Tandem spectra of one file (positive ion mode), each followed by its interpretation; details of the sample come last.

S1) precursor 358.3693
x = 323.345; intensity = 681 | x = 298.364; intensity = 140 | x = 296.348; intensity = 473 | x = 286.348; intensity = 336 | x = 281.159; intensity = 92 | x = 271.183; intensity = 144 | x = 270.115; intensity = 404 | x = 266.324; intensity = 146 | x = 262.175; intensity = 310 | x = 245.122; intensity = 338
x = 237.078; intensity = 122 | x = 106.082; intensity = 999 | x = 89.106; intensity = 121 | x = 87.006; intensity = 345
Ion formula probably C22H48NO2+. RT 30.3 min.

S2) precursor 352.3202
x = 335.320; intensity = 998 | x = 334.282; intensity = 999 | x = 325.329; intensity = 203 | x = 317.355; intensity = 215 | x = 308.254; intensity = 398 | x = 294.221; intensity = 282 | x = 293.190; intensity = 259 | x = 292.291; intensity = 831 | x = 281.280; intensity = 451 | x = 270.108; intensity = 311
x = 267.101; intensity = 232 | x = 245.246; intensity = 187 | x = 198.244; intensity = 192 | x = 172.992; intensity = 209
Ion formula probably C20H43NNaO2+. Another ion of the same compound would help confirm this. Some main peaks are unassigned, so the spectrum may be mixed. RT 30.3 min.

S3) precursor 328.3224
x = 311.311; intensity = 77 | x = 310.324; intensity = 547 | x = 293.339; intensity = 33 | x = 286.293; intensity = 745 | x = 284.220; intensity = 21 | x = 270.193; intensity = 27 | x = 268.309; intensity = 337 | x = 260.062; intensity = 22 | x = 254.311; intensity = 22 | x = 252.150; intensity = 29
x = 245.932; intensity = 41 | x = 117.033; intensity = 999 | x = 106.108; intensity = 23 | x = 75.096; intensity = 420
Ion formula probably C20H42NO2+. Some main peaks are unassigned, so the spectrum may be mixed. RT 30.4 min.

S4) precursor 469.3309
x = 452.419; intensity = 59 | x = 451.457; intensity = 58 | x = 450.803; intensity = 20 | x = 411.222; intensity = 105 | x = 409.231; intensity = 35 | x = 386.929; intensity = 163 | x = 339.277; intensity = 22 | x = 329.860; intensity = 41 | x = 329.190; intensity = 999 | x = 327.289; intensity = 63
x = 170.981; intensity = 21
Ion formula probably C28H46NaO4+. This scan alone may not settle the call. Some main peaks are unassigned, so the spectrum may be mixed. RT 30.4 min.

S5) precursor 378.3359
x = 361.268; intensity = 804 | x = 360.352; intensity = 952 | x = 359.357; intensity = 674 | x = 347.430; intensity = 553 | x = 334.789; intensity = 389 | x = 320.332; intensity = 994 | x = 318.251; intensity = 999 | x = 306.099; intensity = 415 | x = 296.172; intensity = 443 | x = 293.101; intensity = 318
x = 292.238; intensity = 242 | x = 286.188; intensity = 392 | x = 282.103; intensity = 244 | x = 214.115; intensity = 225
Ion formula C22H45NNaO2+; adduct and structure open. Another ion of the same compound would help confirm this. Some main peaks are unassigned, so the spectrum may be mixed. RT 30.4 min.

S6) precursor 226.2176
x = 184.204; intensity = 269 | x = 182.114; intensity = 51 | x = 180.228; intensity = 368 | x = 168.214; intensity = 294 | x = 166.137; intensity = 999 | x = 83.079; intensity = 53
Ion formula probably C14H28NO+. This scan alone may not settle the call. Some main peaks are unassigned, so the spectrum may be mixed. RT 30.5 min.

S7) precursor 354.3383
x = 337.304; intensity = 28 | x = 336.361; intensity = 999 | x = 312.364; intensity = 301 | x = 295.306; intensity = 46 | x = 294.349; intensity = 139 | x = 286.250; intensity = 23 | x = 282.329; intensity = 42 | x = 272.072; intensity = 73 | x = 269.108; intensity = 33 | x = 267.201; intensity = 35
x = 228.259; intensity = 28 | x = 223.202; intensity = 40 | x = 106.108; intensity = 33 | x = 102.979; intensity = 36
Ion formula probably C22H44NO2+. This scan alone may not settle the call. Some main peaks are unassigned, so the spectrum may be mixed. RT 30.5 min.

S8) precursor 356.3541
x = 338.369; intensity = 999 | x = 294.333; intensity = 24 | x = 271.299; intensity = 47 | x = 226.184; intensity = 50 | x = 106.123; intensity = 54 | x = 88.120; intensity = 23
Ion formula probably C22H46NO2+. Some main peaks are unassigned, so the spectrum may be mixed. RT 30.5 min.

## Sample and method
Organism: Homo sapiens
Mass spectrometer: LTQ Orbitrap Velos
Material: cells
Time: 48 h
Treatment: viral protein NSP1 plasmid
Strain: HEK293T
Title: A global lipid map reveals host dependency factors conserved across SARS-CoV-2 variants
